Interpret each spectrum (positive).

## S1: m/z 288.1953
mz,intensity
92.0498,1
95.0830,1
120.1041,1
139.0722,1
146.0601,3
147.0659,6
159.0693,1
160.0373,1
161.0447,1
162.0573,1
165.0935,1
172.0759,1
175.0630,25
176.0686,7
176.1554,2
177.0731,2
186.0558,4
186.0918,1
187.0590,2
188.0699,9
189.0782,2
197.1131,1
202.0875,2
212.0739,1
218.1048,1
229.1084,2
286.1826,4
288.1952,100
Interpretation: Composition C18H26NO2+; not identified further. This scan alone may not settle the call. RT 10.2 min.
Peak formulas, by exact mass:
- 288.1952 C18H26NO2+ precursor
- 188.0699 C11H10NO2+
- 186.0918 C12H12NO+
- 175.0630 C10H9NO2+•
- 172.0759 C11H10NO+
- 146.0601 C9H8NO+
- 92.0498 C6H6N+

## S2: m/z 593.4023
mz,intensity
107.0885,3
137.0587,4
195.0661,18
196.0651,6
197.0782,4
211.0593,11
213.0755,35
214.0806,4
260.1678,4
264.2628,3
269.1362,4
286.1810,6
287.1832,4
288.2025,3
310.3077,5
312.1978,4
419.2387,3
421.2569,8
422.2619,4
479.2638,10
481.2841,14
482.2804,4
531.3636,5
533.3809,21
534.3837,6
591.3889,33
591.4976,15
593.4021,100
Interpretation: Tentatively tris(2-ethylhexyl) 2-acetyloxypropane-1,2,3-tricarboxylate, CCCCC(CC)COC(=O)CC(CC(=O)OCC(CC)CCCC)(OC(C)=O)C(=O)OCC(CC)CCCC (C32H58O8, [M+Na]+). RT 10.2 min.
Peak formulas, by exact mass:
- 593.4021 C32H58NaO8+ precursor
- 533.3809 C30H54NaO6+ (C2H4O2 lost)
- 531.3636 C30H52NaO6+ (C2H6O2 lost)
- 479.2638 C24H40NaO8+
- 421.2569 C22H38NaO6+
- 419.2387 C22H36NaO6+
- 287.1832 C13H28NaO5+
- 269.1362 C12H22NaO5+
- 213.0755 C10H13O5+
- 211.0593 C10H11O5+
- 197.0782 C8H14NaO4+
- 195.0661 C10H11O4+
- 137.0587 C8H9O2+
Ranked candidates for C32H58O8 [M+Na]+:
- tris(2-ethylhexyl) 2-acetyloxypropane-1,2,3-tricarboxylate, CCCCC(CC)COC(=O)CC(CC(=O)OCC(CC)CCCC)(OC(C)=O)C(=O)OCC(CC)CCCC, p=51%
- CC(=O)OC(CC(=O)OCCCCCC(C)C)(CC(=O)OCCCCCC(C)C)C(=O)OCCCCCC(C)C, p=6%
- something else, p=43%

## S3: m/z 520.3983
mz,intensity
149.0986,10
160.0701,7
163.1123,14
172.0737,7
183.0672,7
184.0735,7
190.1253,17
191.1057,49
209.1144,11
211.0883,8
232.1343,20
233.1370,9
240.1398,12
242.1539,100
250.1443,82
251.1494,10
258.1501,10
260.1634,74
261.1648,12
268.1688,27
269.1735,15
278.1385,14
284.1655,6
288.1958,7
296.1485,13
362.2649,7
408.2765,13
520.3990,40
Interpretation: Formula candidates: C31H54NO5+, score 0.84. If C31H54NO5+: main product ions: 408.2765 C23H38NO5+, 296.1485 C15H22NO5+, 288.1958 C18H26NO2+, 284.1655 C18H22NO2+, 278.1385 C15H20NO4+, 269.1735 C15H25O4+, 268.1688 C18H22NO+, 260.1634 C16H22NO2+, 258.1501 C16H20NO2+, 250.1443 C14H20NO3+, 242.1539 C16H20NO+, 232.1343 C14H18NO2+, 191.1057 C12H15O2+, 163.1123 C11H15O+. RT 10.3 min.

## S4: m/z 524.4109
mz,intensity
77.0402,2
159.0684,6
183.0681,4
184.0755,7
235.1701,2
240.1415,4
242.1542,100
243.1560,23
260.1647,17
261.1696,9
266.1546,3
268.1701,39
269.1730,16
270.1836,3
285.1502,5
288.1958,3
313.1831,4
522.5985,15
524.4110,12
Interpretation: Likely formula C34H53NO3 ([M+H]+, ion C34H54NO3+). This scan alone may not settle the call. RT 10.3 min.
Peak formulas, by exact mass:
- 524.4110 C34H54NO3+ precursor
- 268.1701 C18H22NO+
- 260.1647 C16H22NO2+
- 242.1542 C16H20NO+
- 184.0755 C12H10NO+

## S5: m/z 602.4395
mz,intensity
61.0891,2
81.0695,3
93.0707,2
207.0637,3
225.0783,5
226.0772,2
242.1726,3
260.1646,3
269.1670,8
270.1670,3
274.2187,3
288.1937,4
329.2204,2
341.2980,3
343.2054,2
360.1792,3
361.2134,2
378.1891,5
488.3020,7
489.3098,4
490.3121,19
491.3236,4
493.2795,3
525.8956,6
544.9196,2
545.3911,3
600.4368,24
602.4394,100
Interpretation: Best ion formula, uncertain: C34H61NNaO6+. This scan alone may not settle the call. RT 10.3 min.

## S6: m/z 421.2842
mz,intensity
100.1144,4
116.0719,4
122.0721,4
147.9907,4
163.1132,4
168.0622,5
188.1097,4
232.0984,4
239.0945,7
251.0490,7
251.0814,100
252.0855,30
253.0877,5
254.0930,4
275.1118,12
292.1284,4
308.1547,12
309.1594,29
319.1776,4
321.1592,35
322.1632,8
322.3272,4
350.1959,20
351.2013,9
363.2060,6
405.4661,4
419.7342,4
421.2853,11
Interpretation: Formula candidates: C27H37N2O2+, score 0.25. RT 10.3 min.

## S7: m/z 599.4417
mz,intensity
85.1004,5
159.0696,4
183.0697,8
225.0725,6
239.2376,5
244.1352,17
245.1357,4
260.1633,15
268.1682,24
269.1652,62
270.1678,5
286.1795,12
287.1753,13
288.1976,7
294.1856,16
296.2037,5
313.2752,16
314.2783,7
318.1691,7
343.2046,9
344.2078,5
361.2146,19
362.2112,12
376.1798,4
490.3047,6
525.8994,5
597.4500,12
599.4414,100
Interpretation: Fragments with one fitting formula: 85.1004 C6H13+. RT 10.4 min.

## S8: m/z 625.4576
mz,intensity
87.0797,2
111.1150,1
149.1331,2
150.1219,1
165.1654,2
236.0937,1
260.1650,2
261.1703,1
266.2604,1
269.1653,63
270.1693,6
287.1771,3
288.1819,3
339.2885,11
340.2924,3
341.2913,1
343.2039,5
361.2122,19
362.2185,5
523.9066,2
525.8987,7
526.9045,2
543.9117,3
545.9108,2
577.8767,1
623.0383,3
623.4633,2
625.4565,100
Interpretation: Formula candidates: C38H61N2O5+, score 0.23. RT 10.4 min.

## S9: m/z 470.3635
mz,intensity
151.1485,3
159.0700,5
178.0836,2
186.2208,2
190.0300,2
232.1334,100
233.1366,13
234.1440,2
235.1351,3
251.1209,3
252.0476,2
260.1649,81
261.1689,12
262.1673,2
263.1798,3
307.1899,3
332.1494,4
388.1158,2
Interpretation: Formula candidates: C30H48NO3+, score 0.48. RT 10.6 min.

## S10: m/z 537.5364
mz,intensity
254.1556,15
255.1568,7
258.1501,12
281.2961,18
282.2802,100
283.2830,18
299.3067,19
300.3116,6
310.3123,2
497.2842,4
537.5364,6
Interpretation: [M+H]+ of C34H68N2O2; a weak lead is N-[2-(hexadecanoylamino)ethyl]hexadecanamide, CCCCCCCCCCCCCCCC(=O)NCCNC(=O)CCCCCCCCCCCCCCC or something close to it. Likely class: Fatty Acyls. This scan alone may not settle the call. RT 10.7 min.
Peak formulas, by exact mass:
- 537.5364 C34H69N2O2+ precursor
- 299.3067 C18H39N2O+
- 282.2802 C18H36NO+
- 281.2961 C18H37N2+
Ranked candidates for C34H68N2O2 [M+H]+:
- N-[2-(hexadecanoylamino)ethyl]hexadecanamide, CCCCCCCCCCCCCCCC(=O)NCCNC(=O)CCCCCCCCCCCCCCC, p=58%
- something else, p=42%

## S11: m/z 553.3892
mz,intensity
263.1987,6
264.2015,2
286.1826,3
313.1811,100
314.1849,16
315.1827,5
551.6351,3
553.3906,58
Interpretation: Likely formula C30H58O5S ([M+Na]+, ion C30H58NaO5S+). RT 10.7 min.
Peak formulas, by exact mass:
- 553.3906 C30H58NaO5S+ precursor
- 313.1811 C15H30NaO3S+
- 263.1987 C15H28NaO2+
Ranked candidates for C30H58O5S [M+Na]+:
- Didodecyl 3,3'-sulphinylbispropionate, CCCCCCCCCCCCOC(=O)CC[S+]([O-])CCC(=O)OCCCCCCCCCCCC, p=37%
- something else, p=63%

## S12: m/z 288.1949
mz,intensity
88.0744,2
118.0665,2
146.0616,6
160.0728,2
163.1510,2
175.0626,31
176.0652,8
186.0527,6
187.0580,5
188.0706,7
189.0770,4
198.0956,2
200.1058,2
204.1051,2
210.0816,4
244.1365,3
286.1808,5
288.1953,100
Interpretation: Composition C18H26NO2+; not identified further. Likely class: Quinolines and derivatives. This scan alone may not settle the call. RT 10.9 min.
Peak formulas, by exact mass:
- 288.1953 C18H26NO2+ precursor
- 188.0706 C11H10NO2+
- 175.0626 C10H9NO2+•

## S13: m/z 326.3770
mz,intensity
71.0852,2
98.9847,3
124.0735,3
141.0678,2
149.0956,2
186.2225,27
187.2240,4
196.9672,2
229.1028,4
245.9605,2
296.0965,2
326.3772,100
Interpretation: [M]+ of C22H48N; a weak lead is Didecyl-dimethylammonium, CCCCCCCCCC[N+](C)(C)CCCCCCCCCC or something close to it. Likely class: Organonitrogen compounds. This scan alone may not settle the call. RT 10.9 min.
Peak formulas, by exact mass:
- 326.3772 C22H48N+ precursor
- 186.2225 C12H28N+
- 71.0852 C5H11+
Ranked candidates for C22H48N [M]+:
- Didecyl-dimethylammonium, CCCCCCCCCC[N+](C)(C)CCCCCCCCCC, p=59%
- decyl-dimethyl-(8-methylnonyl)azanium, CCCCCCCCCC[N+](C)(C)CCCCCCCC(C)C, p=4%
- something else, p=37%

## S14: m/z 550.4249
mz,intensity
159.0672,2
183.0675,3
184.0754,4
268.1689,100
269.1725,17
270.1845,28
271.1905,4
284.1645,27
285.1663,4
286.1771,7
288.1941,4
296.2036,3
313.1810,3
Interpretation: Best ion formula, uncertain: C36H56NO3+. RT 10.9 min.
Peak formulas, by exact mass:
- 284.1645 C18H22NO2+
- 270.1845 C18H24NO+
- 268.1689 C18H22NO+
- 184.0754 C12H10NO+

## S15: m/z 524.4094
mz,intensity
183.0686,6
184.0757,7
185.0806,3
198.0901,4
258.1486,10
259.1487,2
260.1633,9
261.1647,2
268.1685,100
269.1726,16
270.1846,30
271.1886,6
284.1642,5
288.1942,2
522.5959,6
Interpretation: Best ion formula, uncertain: C34H54NO3+. RT 10.9 min.
Peak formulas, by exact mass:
- 284.1642 C18H22NO2+
- 270.1846 C18H24NO+
- 268.1685 C18H22NO+
- 260.1633 C16H22NO2+
- 258.1486 C16H20NO2+
- 184.0757 C12H10NO+

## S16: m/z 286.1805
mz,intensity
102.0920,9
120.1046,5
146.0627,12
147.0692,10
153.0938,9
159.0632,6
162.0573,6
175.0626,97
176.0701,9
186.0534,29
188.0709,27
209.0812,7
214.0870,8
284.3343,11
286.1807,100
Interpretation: Likely formula C18H23NO2 ([M+H]+, ion C18H24NO2+). This scan alone may not settle the call. RT 11.0 min.
Peak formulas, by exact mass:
- 286.1807 C18H24NO2+ precursor
- 214.0870 C13H12NO2+ (C5H12 lost)
- 188.0709 C11H10NO2+ (C7H14 lost)
- 176.0701 C10H10NO2+
- 175.0626 C10H9NO2+•
- 102.0920 C5H12NO+
Ranked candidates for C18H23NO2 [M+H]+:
- 1-hydroxy-2-(non-1-en-1-yl)quinolin-4-one, CCCCCCCC=Cc1cc(=O)c2ccccc2n1O, p=27%
- CCCCCCCC=Cc1[nH]c2ccccc2c(=O)c1O (in silico), p=9%
- something else, p=64%

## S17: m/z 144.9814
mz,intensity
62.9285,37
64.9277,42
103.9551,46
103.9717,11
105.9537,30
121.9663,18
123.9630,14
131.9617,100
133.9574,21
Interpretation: Likely inorganic or metal-containing ion. RT 11.1 min.

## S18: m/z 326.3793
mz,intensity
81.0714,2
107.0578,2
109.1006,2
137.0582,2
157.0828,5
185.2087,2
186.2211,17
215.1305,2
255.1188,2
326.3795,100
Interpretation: [M]+ of C22H48N; a weak lead is Didecyl-dimethylammonium, CCCCCCCCCC[N+](C)(C)CCCCCCCCCC or something close to it. RT 11.4 min.
Peak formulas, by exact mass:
- 326.3795 C22H48N+ precursor
- 186.2211 C12H28N+
Ranked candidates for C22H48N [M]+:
- Didecyl-dimethylammonium, CCCCCCCCCC[N+](C)(C)CCCCCCCCCC, p=55%
- something else, p=45%

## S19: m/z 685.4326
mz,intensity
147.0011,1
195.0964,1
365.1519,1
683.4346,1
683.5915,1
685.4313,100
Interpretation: Composition C42H63NaO4P+; not identified further. Another ion of the same compound would help confirm this. RT 12.0 min.

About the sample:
Sample origin: Pseudomonas aeruginosa
MS platform: impact
Preparation in this study: Cultures disrupted, extracted with 1:1 ethyl acetate/methanol, dried, resuspended in methanol with glycocholic acid; Bruker Maxis II qTOF, C18 column, 9 min water-acetonitrile gradient, positive ESI data-dependent MS/MS.
Porcine gastric mucin % w/v: 0.5
Medium: Winstanley artificial sputum medium
Setting: static 24-well plate, 37 C
Time: 72 h
Strain: PAO1
Title: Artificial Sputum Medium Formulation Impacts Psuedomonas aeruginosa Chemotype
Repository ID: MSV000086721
